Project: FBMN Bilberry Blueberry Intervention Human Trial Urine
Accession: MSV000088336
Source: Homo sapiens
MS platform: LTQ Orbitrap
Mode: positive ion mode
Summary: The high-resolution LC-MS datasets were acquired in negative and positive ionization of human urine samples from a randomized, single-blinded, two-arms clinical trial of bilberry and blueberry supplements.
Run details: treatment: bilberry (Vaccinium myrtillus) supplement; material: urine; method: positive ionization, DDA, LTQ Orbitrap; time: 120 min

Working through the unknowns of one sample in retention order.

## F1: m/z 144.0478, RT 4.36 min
70.9034 4%
70.9078 6%
70.9118 4%
70.9164 3%
70.9280 8%
70.9340 4%
70.9388 4%
70.9424 6%
70.9458 4%
70.9503 5%
70.9609 6%
70.9732 5%
70.9775 4%
70.9914 5%
71.0011 4%
71.0096 4%
71.0143 3%
71.0182 4%
89.0417 10% [C4H9S+ (loss of C2HNO)]
94.8705 3%
116.0524 100% [C5H10NS+ (loss of CO)]
120.0705 5%
126.0550 3%
131.8726 6%
131.9161 5%
131.9510 4%
131.9733 3%
131.9917 4%
Best ion formula, uncertain: C6H10NOS+. Confidence 0.89.

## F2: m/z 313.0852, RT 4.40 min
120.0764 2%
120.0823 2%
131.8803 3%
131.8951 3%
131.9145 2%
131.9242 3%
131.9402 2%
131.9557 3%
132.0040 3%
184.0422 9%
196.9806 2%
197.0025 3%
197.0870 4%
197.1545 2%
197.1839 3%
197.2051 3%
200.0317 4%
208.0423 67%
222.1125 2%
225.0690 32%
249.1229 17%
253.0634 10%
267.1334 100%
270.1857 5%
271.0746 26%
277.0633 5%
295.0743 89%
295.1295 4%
Mass differences fit H2O to 295.0743, C2H2O to 271.0746. No formula scored well. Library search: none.

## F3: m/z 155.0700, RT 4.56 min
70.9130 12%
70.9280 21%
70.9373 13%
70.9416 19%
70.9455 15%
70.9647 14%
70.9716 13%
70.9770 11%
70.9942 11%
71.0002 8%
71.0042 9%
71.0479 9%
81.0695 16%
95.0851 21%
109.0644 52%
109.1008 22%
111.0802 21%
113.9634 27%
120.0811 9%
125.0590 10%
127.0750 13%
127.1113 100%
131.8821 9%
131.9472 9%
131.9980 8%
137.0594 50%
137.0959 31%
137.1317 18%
The ion is C8H11O3+. Some main peaks are unassigned, so the spectrum may be mixed.

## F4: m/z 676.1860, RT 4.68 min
197.0651 4%
197.1457 4%
197.1693 2%
197.2142 2%
197.2346 3%
199.2106 2%
200.0328 4%
270.1954 4%
324.1228 21% [C19H18NO4+]
325.8772 3%
340.9722 12%
342.8790 4%
348.9165 2%
352.9053 4%
409.2946 3%
466.6955 4%
474.9201 2%
480.3462 2%
500.1547 100% [C25H26NO10+]
571.6496 7%
672.0411 8%
Best ion formula, uncertain: C31H34NO16+. Confidence 0.57.

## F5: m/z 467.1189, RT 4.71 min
120.0697 7%
131.8803 6%
131.9249 8%
131.9493 5%
131.9820 5%
132.0009 7%
196.9810 5%
197.0012 6%
197.0799 6% [C10H13O4+]
197.1251 6%
197.1687 6%
197.2008 6%
199.2105 5%
200.0322 7%
270.1572 9%
273.0753 27% [C15H13O5+]
291.0866 49% [C15H15O6+]
297.0598 6% [C13H13O8+]
315.0688 11%
325.7670 5%
340.8257 5%
340.9547 16%
342.8696 7%
352.8571 7%
409.2313 7%
413.0898 5%
431.0982 13%
449.1072 100% [C21H21O11+ (loss of H2O)]
Best ion formula, uncertain: C21H23O12+. Confidence 0.87.

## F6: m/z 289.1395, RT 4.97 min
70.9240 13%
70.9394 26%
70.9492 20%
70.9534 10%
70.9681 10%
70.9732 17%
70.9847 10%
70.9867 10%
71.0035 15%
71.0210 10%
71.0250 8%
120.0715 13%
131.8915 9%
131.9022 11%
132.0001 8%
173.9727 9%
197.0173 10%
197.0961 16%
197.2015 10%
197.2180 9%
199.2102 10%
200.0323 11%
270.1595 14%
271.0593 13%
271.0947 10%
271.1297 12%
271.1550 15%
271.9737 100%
The ion is C12H21N2O6+. A better scan would help confirm this. Some main peaks are unassigned, so the spectrum may be mixed.

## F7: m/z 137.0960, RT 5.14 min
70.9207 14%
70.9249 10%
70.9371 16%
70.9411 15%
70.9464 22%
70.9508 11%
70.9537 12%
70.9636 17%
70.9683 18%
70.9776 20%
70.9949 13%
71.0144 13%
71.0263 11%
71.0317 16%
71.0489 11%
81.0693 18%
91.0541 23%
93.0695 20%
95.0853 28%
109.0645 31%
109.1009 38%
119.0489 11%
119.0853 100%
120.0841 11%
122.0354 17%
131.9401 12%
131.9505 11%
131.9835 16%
The ion is C9H13O+. Some main peaks are unassigned, so the spectrum may be mixed.

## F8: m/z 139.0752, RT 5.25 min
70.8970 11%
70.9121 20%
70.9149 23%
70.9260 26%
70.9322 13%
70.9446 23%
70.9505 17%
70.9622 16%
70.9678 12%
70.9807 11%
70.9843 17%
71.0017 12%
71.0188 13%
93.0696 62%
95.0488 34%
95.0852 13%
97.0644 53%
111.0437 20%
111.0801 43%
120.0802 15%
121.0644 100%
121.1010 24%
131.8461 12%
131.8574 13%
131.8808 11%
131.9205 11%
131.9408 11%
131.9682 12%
Mass differences fit H2O to 121.0644, CO to 111.0801, C2H2O to 97.0644, CH2O2 to 93.0696. Formula candidates: C8H11O2+ (45% of fragment height). If right, neutral C8H10O2, [M+H]+. If C8H11O2+: fragment formulas: 121.0644 C8H9O+, 111.0801 C7H11O+, 111.0437 C6H7O2+, 97.0644 C6H9O+, 95.0852 C7H11+, 95.0488 C6H7O+, 93.0696 C7H9+. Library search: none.

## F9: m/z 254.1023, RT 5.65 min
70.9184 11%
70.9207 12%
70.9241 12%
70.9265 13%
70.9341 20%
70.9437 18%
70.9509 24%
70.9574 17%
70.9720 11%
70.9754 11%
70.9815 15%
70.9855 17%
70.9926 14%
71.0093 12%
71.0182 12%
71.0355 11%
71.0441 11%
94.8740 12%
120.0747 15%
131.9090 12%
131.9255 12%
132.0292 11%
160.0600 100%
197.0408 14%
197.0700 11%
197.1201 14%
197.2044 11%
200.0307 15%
Best ion formula, uncertain: C12H16NO5+. Some main peaks are unassigned, so the spectrum may be mixed.

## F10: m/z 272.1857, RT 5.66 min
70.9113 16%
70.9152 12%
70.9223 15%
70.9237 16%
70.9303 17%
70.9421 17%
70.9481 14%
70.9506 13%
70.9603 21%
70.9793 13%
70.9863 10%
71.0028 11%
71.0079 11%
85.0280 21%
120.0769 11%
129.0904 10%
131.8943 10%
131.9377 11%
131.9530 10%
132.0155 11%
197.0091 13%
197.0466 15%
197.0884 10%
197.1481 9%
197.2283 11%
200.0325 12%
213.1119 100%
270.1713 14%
Best ion formula, uncertain: C14H26NO4+. Some main peaks are unassigned, so the spectrum may be mixed.

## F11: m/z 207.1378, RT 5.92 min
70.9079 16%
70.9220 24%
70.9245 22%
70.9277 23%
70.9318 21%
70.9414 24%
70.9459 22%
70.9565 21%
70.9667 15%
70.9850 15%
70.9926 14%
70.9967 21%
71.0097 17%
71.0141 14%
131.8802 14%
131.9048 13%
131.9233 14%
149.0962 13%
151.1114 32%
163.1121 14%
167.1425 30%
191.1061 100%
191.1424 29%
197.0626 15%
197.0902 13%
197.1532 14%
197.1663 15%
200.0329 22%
The ion is C13H19O2+. Some main peaks are unassigned, so the spectrum may be mixed.

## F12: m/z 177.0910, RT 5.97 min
70.9028 7%
70.9150 12%
70.9193 11%
70.9228 11%
70.9322 7%
70.9409 15%
70.9446 11%
70.9533 7%
70.9598 7%
70.9719 7%
70.9757 8%
70.9788 7%
70.9911 10%
71.0081 9%
107.0488 39% [C7H7O+ (loss of C4H6O)]
120.0751 6%
121.0646 7% [C8H9O+ (loss of C3H4O)]
121.1008 14% [C9H13+ (loss of C2O2)]
131.0856 10% [C10H11+ (loss of CH2O2)]
133.0644 78% [C9H9O+ (loss of C2H4O)]
135.0799 9% [C9H11O+ (loss of C2H2O)]
145.0280 100%
149.0593 6% [C9H9O2+ (loss of C2H4)]
149.0957 50% [C10H13O+ (loss of CO)]
149.1322 7%
159.0798 30% [C11H11O+ (loss of H2O)]
159.1168 17%
163.0388 7%
Ion C11H13O2+, likely [M+H]+ of C11H12O2; structure open. Confidence 0.74.

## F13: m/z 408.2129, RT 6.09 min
120.0810 14% [C8H10N+]
131.9122 10%
131.9331 10%
131.9429 10%
131.9576 13%
131.9728 11%
132.0199 14%
132.0652 10% [C5H10NO3+]
197.0301 16%
197.0724 10%
197.1149 22% [C9H15N3O2+•]
197.1487 11%
197.1747 11%
197.2129 9%
197.2300 17%
200.0331 19%
215.1384 100% [C10H19N2O3+]
232.0952 11%
243.1335 56% [C11H19N2O4+]
270.1808 17% [C13H24N3O3+]
277.1188 17%
325.8215 12%
340.9033 9%
341.0081 55%
341.1148 9%
342.8629 16%
348.9247 12%
352.8902 18%
Best ion formula, uncertain: C20H30N3O6+. Confidence 0.57.

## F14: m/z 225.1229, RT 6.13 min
70.9214 6%
70.9322 4%
70.9361 7%
70.9399 6%
70.9459 5%
70.9517 4%
70.9597 8%
70.9643 6%
70.9778 5%
70.9828 4%
70.9936 7%
71.0097 5%
71.0132 5% [C3H3O2+]
120.0746 5%
131.9865 4%
134.0962 5% [C9H12N+ (loss of C2H5NO3)]
161.1069 100% [C10H13N2+ (loss of CH2O2 + H2O)]
179.1175 32% [C10H15N2O+ (loss of CH2O2)]
181.0533 9%
183.0583 6%
197.0137 4%
197.0723 4%
197.1282 40% [C10H17N2O2+ (loss of CO)]
197.1912 5%
199.2112 4%
200.0317 5%
207.1032 12%
207.1382 6%
Ion C11H17N2O3+, likely [M+H]+ of C11H16N2O3; structure open. Confidence 0.87.

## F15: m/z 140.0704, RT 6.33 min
70.0648 35% [C4H8N+ (loss of C3H2O2)]
70.8851 3%
70.8987 3%
70.9029 4%
70.9062 3%
70.9114 2%
70.9162 7%
70.9205 5%
70.9248 5%
70.9328 5%
70.9379 6%
70.9433 3%
70.9543 5%
70.9609 4%
70.9671 4%
70.9726 5%
70.9845 3%
70.9990 3%
71.0102 4%
71.0145 3%
94.8832 3%
112.0753 100% [C6H10NO+ (loss of CO)]
120.0865 3%
131.8662 3%
131.8892 4%
131.9419 3%
131.9939 3%
Ion C7H10NO2+, likely [M+H]+ of C7H9NO2; structure open. Confidence 0.78.

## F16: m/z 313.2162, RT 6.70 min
120.0679 11%
131.9236 9%
132.0143 10%
149.1329 7% [C11H17+]
168.0125 7%
197.0140 7%
197.0351 7%
197.0642 7%
197.0965 11% [C14H13O+]
197.1390 7%
197.1615 7%
197.1983 10%
197.2232 7%
199.2070 7%
200.0304 12%
231.1385 13%
251.1788 14% [C19H23+ (loss of C2H6O2)]
253.1934 10%
255.1734 8% [C18H23O+ (loss of C3H6O)]
257.1552 6%
267.2117 14%
269.1905 23%
270.1521 12%
271.2049 8% [C19H27O+ (loss of C2H2O)]
277.1950 23% [C21H25+ (loss of 2 H2O)]
285.2212 10% [C20H29O+ (loss of CO)]
295.1500 8%
295.2055 100% [C21H27O+ (loss of H2O)]
Ion C21H29O2+, likely [M+H]+ of C21H28O2; structure open. Confidence 0.81.
Structure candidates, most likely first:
- 6beta-hydroxyprogesterone, CC(=O)C1CCC2C3CC(O)C4=CC(=O)CCC4(C)C3CCC12C as [M+H-H2O]+ (0.09)
- dydrogesterone, CC(=O)C1CCC2C3C=CC4=CC(=O)CCC4(C)C3CCC12C as [M+H]+ (0.08)
- not listed (0.83)

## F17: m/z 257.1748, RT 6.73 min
70.9363 12%
70.9486 7%
70.9539 16%
70.9625 6%
70.9806 8%
70.9873 9%
70.9886 9%
70.9995 9%
71.0059 5%
71.0127 7% [C3H3O2+]
71.0270 6%
71.0297 8%
94.8791 6%
120.0815 6%
131.9208 5%
131.9300 7%
131.9702 6%
132.0371 7%
197.0571 7%
197.0678 6%
197.1006 5%
197.1394 8%
197.2305 8%
199.2074 6%
200.0315 8%
221.1537 15% [C14H21O2+ (loss of 2 H2O)]
239.1639 100% [C14H23O3+ (loss of H2O)]
257.1735 6% [precursor]
Best ion formula, uncertain: C14H25O4+. Confidence 0.81.

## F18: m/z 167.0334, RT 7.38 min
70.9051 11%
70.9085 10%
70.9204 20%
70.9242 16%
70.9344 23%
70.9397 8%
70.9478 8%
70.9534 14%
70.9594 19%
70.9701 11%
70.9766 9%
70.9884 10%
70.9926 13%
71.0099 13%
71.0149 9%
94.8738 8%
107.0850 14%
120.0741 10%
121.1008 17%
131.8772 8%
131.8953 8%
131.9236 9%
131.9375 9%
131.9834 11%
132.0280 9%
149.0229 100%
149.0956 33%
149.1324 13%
Best ion formula, uncertain: C8H7O4+. Some main peaks are unassigned, so the spectrum may be mixed.

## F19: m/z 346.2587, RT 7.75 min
85.0281 19% [C4H5O2+]
94.8700 9%
120.0697 9%
131.8936 10%
131.9354 6%
131.9609 8%
131.9829 6%
132.0122 10%
144.1016 8% [C7H14NO2+]
145.0492 55% [C6H9O4+]
149.1321 33% [C11H17+]
167.1428 83% [C11H19O+]
168.0115 6%
185.1534 14% [C11H21O2+]
197.0219 10%
197.0591 9%
197.0802 6%
197.1003 8%
197.1435 11%
197.2189 11%
199.2093 8%
200.0294 12%
269.1743 100% [C15H25O4+ (loss of C3H11NO)]
270.1561 12%
287.1852 16% [C15H27O5+ (loss of C3H9N)]
325.8020 7%
340.9791 34%
342.8757 11%
Best ion formula, uncertain: C18H36NO5+. Confidence 0.84.
